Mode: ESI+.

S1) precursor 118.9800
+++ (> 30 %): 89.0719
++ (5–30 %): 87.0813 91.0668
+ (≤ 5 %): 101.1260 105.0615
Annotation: Likely inorganic or metal-containing ion. A better scan would help confirm this. Estimated probability 0.78. Elutes at 621 s.

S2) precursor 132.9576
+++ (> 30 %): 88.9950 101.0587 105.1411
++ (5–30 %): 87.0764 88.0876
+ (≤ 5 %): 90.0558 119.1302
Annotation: Likely inorganic or metal-containing ion. A better scan would help confirm this. Estimated probability 0.73. Elutes at 621 s.

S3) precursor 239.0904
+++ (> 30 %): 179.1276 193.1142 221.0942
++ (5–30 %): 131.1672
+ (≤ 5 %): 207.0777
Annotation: Best ion formula, uncertain: C12H15O5+. A better scan would help confirm this. Some main peaks are unassigned, so the spectrum may be mixed. Elutes at 621 s.

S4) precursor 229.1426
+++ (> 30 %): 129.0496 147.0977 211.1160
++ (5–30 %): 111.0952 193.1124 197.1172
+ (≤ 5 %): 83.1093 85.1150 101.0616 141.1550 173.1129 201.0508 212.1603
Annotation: Best ion formula, uncertain: C12H21O4+. A better scan would help confirm this. Some main peaks are unassigned, so the spectrum may be mixed. Elutes at 621 s.

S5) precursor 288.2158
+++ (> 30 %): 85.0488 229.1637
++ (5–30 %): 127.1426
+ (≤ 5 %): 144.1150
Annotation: Best ion formula, uncertain: C15H30NO4+. A better scan would help confirm this. Some main peaks are unassigned, so the spectrum may be mixed. Elutes at 621 s.

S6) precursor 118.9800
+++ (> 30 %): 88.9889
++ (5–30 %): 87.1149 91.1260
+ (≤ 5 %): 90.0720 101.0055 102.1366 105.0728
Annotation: Likely inorganic or metal-containing ion. A better scan would help confirm this. Estimated probability 0.78. Elutes at 622 s.

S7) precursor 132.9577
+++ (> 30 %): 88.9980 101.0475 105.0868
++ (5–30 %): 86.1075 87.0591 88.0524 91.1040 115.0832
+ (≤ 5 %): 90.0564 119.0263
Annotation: Likely inorganic or metal-containing ion. A better scan would help confirm this. Estimated probability 0.72. Elutes at 622 s.

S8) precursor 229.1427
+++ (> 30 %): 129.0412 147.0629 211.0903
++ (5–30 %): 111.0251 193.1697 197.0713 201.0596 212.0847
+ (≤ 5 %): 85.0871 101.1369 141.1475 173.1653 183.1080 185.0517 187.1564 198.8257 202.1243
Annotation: Ion formula C12H21O4+; adduct and structure open. A better scan would help confirm this. Some main peaks are unassigned, so the spectrum may be mixed. Elutes at 622 s.

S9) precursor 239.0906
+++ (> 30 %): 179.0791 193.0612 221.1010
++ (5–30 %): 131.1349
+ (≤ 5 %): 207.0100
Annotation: Ion formula C12H15O5+; adduct and structure open. A better scan would help confirm this. Some main peaks are unassigned, so the spectrum may be mixed. Elutes at 622 s.

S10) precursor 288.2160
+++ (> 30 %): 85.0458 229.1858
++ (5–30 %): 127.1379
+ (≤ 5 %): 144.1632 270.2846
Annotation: Ion formula C15H30NO4+; adduct and structure open. A better scan would help confirm this. Some main peaks are unassigned, so the spectrum may be mixed. Elutes at 622 s.

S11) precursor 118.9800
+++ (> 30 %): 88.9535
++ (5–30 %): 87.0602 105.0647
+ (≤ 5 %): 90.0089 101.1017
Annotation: Likely inorganic or metal-containing ion. A better scan would help confirm this. Estimated probability 0.78. Elutes at 623 s.

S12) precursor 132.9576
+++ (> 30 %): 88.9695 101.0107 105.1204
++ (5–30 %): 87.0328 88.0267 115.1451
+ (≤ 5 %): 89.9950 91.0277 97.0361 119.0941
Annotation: Likely inorganic or metal-containing ion. A better scan would help confirm this. Estimated probability 0.75. Elutes at 623 s.

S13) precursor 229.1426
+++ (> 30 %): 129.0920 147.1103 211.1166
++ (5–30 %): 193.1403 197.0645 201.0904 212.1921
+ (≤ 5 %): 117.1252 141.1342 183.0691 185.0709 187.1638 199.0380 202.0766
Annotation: Best ion formula, uncertain: C12H21O4+. A better scan would help confirm this. Some main peaks are unassigned, so the spectrum may be mixed. Elutes at 623 s.

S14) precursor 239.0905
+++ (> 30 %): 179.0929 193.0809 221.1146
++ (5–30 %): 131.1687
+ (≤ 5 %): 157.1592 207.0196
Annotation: Best ion formula, uncertain: C12H15O5+. A better scan would help confirm this. Some main peaks are unassigned, so the spectrum may be mixed. Elutes at 623 s.

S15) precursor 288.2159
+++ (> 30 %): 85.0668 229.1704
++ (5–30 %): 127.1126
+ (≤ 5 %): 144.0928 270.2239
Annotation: Best ion formula, uncertain: C15H30NO4+. A better scan would help confirm this. Some main peaks are unassigned, so the spectrum may be mixed. Elutes at 623 s.

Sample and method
Species: Homo sapiens
Acquired on: LTQ Orbitrap Velos (Thermo Scientific)
Material: maternal plasma
Project: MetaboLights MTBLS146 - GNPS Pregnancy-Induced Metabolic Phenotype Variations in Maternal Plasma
Tags: Homo sapiens
